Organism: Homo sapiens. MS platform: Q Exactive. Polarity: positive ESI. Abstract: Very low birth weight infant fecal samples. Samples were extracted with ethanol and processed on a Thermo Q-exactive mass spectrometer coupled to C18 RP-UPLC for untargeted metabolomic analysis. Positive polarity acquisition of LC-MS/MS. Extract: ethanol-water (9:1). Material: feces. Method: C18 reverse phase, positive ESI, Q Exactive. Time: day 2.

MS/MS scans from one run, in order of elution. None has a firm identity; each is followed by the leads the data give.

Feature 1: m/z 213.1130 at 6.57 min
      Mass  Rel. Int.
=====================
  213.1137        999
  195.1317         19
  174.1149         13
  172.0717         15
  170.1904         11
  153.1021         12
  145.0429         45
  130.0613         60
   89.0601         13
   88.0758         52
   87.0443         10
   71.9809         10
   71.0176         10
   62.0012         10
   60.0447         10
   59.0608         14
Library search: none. No confident formula. By mass alone: 89.0601 C4H9O2+, 88.0758 C4H10NO+, 87.0443 C4H7O2+, 60.0447 C2H6NO+, 59.0608 C2H7N2+.

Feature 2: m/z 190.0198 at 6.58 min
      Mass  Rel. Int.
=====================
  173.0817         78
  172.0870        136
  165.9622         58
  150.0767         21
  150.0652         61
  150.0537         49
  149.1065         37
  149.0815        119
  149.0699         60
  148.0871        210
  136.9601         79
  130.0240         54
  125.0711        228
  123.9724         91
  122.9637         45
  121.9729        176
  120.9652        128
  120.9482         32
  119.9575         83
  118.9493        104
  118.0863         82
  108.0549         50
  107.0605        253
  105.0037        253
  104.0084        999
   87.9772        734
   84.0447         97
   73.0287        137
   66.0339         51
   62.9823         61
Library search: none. No confident formula.

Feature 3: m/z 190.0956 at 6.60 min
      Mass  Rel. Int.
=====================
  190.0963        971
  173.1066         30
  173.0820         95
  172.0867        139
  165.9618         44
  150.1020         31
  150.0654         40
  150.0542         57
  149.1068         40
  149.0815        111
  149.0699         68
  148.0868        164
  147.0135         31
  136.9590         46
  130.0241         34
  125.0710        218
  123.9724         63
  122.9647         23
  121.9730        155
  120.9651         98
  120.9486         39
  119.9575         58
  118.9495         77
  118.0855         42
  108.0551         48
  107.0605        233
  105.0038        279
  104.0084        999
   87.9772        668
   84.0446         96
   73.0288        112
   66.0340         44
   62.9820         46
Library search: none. No confident formula. By mass alone: 84.0446 C4H6NO+.

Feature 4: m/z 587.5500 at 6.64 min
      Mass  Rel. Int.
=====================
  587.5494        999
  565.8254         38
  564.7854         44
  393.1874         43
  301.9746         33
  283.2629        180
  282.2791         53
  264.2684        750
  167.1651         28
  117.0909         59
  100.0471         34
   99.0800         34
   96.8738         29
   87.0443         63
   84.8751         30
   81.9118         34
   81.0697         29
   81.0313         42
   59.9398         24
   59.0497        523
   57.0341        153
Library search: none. Formula candidates: C38H71N2O2+ (63% of fragment height). By mass alone: 87.0443 C4H7O2+, 59.0497 C3H7O+, 57.0341 C3H5O+.

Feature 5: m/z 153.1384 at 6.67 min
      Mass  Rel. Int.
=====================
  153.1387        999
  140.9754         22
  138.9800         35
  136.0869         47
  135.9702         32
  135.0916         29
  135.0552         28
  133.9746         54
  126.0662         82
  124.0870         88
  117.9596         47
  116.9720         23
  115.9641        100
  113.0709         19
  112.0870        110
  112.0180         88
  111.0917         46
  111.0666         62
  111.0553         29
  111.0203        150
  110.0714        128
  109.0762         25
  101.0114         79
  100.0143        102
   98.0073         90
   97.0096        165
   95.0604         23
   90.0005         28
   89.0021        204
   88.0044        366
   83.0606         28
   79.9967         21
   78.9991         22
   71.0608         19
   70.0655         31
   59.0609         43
Ion formula probably C9H17N2+. A better scan would help confirm this.

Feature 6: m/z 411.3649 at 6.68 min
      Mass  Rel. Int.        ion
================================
  411.3626        999 precursor
  317.3858         28
  275.2734         57 C20H35+ (C9H12O lost)
  239.2944         32
  223.1346         30
  189.2430         29
  163.1480         59  C12H19+
  161.0962         36 C11H13O+
  149.1326         54  C11H17+
  135.9389         28
  107.9668         54
   97.1010         32   C7H13+
   95.0857         47   C7H11+
   87.9770         27
   85.1010         26   C6H13+
   81.0703        166    C6H9+
   71.0857         28   C5H11+
   70.0972         26
   64.9779         43
   61.0399         24
   57.0704         47    C4H9+
C29H47O+; most likely C29H46O as [M+H]+. No structure assigned. A better scan would help confirm this.
Structure candidates for C29H46O [M+H]+, most likely first: Stigmasta-3,5-dien-7-one, CCC(CCC(C)C1CCC2C3C(=O)C=C4C=CCCC4(C)C3CCC12C)C(C)C (35%); CCC(CCC(C)C1CCC2C3CC=C4CC(=O)C=CC4(C)C3CCC12C)C(C)C (13%); CCC(CCC(C)C1CCC2C3CC(=O)C4=CC=CCC4(C)C3CCC12C)C(C)C (3%); 2,4-Methylene cholesterol, C=C1CC2(C)C(=CCC3C2CCC2(C)C(C(C)CCCC(C)C)CCC32)C(=C)C1O (3%); not listed (46%)

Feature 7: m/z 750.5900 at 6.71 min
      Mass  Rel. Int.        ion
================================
  750.5838        340 precursor
  628.1024         94
  464.9319         76
  281.7937         99
  265.2718        131
  264.2688        999 C18H34N+
  252.2702         97 C17H34N+
  210.8636         75
  109.1010         86   C8H13+
   87.0439         95  C4H7O2+
   62.0408         61
   59.0498        308   C3H7O+
   57.0093         54
   50.0385         64
Tentatively the lipid HexCer 38:4;O2 (C44H79NO8, [M+H]+).

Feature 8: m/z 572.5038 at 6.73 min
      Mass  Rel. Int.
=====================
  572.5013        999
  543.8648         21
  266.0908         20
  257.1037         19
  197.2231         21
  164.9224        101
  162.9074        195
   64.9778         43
The ion is C35H67NNaO3+. Another ion of the same compound would help confirm this.
